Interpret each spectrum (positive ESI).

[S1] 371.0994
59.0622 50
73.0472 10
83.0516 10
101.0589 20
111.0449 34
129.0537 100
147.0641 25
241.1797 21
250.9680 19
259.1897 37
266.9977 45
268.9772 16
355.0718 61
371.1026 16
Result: Reads as siloxane background ion. Retention time: 4.4 min.

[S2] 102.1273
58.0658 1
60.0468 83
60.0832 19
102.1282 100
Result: Tentative composition C6H16N+. Retention time: 5.1 min.

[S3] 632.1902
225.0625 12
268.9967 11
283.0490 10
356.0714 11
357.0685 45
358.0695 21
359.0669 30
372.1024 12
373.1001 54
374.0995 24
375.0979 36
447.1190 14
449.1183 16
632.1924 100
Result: Ranked ion formulas (unconfirmed): C25H34N3O16+ (score 0.09, explains 100%). Retention time: 4.0 min.

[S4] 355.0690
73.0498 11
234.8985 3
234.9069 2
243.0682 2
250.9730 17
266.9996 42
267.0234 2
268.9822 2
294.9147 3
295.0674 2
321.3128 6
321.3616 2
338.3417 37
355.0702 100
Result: Reads as siloxane background ion. Retention time: 5.3 min.

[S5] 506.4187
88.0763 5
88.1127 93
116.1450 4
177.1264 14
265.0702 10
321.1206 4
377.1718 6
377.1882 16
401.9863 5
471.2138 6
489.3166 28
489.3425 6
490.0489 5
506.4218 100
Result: Fragments with one fitting formula: 88.1127 C5H14N+, 88.0763 C4H10NO+. Retention time: 4.5 min.

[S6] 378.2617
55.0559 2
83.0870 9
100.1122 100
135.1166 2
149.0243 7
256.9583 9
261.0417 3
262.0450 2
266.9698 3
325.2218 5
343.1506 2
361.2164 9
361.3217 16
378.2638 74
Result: Ion C22H36NO4+, likely [M+H]+ of C22H35NO4; structure open. A better scan would help confirm this. Retention time: 5.1 min.
Peak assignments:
378.2638: C22H36NO4+ precursor
149.0243: C8H5O3+
100.1122: C6H14N+

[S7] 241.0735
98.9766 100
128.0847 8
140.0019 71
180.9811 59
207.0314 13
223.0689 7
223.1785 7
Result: Reads as metal adduct ion. A better scan would help confirm this. Retention time: 3.9 min.

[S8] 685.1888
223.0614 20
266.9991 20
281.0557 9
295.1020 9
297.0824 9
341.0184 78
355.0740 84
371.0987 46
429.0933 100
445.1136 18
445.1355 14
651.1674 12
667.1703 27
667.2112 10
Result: Reads as siloxane background ion. Retention time: 4.8 min.

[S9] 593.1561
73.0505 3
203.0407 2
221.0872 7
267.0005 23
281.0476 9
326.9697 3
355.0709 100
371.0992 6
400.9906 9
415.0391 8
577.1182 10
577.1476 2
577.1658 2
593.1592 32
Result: Reads as siloxane background ion. Retention time: 3.9 min.

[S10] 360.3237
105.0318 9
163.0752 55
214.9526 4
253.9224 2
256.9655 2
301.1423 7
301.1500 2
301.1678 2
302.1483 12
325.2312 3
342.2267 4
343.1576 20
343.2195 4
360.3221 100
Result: Tentative composition C22H43NNaO+. Another ion of the same compound would help confirm this. Retention time: 4.9 min.

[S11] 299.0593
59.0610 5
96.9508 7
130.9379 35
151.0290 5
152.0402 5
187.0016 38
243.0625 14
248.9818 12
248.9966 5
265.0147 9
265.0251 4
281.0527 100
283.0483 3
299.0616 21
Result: Reads as siloxane background ion. Retention time: 5.3 min.

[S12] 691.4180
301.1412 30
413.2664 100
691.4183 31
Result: Tentative composition C40H60NaO8+. A better scan would help confirm this. Retention time: 4.2 min.

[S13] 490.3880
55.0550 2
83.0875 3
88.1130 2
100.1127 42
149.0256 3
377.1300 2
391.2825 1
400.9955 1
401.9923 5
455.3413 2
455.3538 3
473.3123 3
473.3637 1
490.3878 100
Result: Tentative composition C30H52NO4+. Retention time: 5.0 min.
Peak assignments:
490.3878: C30H52NO4+ precursor
455.3538: C30H47O3+ (loss of H2O + NH3)
100.1127: C6H14N+
88.1130: C5H14N+

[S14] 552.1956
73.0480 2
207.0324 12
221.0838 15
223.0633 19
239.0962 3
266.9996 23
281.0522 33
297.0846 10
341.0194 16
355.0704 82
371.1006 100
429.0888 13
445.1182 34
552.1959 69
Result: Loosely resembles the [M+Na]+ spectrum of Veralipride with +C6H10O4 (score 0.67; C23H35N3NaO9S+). Retention time: 5.3 min.

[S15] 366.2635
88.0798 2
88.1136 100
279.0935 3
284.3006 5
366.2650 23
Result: Tentative composition C21H36NO4+. A better scan would help confirm this. Some main peaks are unassigned, so the spectrum may be mixed. Retention time: 4.9 min.

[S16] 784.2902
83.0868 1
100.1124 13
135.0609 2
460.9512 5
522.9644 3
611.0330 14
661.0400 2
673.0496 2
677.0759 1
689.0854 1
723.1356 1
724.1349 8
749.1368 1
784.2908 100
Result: Fragments with one fitting formula: 100.1124 C6H14N+, 83.0868 C6H11+. Retention time: 4.8 min.

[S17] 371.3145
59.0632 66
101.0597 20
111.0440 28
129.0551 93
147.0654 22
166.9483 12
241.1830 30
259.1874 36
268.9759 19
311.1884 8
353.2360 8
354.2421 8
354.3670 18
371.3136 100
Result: Composition C22H43O4+; not identified further. A better scan would help confirm this. Retention time: 5.1 min.

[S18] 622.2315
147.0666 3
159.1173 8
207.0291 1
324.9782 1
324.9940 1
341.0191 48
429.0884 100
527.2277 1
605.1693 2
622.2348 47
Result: Reads as siloxane background ion. Retention time: 5.4 min.

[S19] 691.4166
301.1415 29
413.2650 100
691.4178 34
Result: Tentative composition C40H60NaO8+. A better scan would help confirm this. Retention time: 5.3 min.
Peak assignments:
691.4178: C40H60NaO8+ precursor
413.2650: C24H38NaO4+

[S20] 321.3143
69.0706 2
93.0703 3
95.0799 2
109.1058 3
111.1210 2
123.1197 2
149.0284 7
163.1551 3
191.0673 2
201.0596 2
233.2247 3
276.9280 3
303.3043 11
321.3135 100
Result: Composition C22H41O+; not identified further. Retention time: 4.6 min.

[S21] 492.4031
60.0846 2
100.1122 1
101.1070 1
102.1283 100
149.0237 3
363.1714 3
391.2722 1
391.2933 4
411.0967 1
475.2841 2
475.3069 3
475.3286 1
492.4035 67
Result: Tentative composition C30H54NO4+. Retention time: 5.1 min.

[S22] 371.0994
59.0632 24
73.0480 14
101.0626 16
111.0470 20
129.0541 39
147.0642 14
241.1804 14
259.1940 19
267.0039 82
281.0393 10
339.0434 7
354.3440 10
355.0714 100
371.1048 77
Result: Reads as siloxane background ion. Retention time: 4.8 min.

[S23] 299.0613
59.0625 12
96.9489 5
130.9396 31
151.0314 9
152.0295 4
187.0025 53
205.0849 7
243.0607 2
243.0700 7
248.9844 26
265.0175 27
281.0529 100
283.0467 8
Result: Reads as siloxane background ion. Retention time: 4.4 min.

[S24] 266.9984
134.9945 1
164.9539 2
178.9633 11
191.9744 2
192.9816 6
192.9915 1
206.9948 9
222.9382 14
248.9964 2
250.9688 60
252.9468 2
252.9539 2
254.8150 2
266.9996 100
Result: Reads as inorganic or metal-containing ion. Retention time: 3.9 min.

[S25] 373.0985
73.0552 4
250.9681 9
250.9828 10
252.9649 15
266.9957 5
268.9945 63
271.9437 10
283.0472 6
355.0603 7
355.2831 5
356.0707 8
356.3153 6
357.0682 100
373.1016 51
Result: Ranked ion formulas (unconfirmed): C13H17N4O9+ (score 0.50, explains 50%); C14H21N4O4S2+ (score 0.19, explains 52%). Retention time: 3.9 min.

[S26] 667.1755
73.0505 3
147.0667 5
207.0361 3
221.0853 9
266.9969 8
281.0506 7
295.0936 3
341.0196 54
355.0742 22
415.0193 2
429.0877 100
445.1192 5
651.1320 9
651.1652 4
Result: Reads as siloxane background ion. Retention time: 4.8 min.

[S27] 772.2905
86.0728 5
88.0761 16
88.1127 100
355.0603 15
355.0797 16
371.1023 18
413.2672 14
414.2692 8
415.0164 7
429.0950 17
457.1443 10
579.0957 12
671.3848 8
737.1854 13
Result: Fragments with one fitting formula: 88.1127 C5H14N+, 88.0761 C4H10NO+. Retention time: 4.8 min.

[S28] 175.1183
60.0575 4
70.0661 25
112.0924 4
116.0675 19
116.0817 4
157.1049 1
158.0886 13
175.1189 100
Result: Tentative composition C6H15N4O2+. A better scan would help confirm this. Retention time: 4.9 min.

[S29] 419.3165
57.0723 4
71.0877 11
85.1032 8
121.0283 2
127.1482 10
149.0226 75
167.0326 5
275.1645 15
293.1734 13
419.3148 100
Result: [M+H]+ of C26H42O4; probably Diisononyl phthalate, CC(C)CCCCCCOC(=O)c1ccccc1C(=O)OCCCCCCC(C)C or a near isomer. Likely class: Benzene and substituted derivatives. Retention time: 4.6 min.
Possible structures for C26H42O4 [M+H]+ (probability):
Diisononyl phthalate, CC(C)CCCCCCOC(=O)c1ccccc1C(=O)OCCCCCCC(C)C 0.76
Bis(3,5,5-trimethylhexyl) phthalate, CC(CCOC(=O)c1ccccc1C(=O)OCCC(C)CC(C)(C)C)CC(C)(C)C 0.08
something else 0.16
Peak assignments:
419.3148: C26H43O4+ precursor
293.1734: C17H25O4+
275.1645: C17H23O3+
167.0326: C8H7O4+
149.0226: C8H5O3+
127.1482: C9H19+

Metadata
Sample metadata: run type: standard; material: lipid standards; method: QTOF positive mode
Title: Metabolomics Workbench ST000722 - GNPS - Metabolomics of Diapause in Aedes albopictus
Tags: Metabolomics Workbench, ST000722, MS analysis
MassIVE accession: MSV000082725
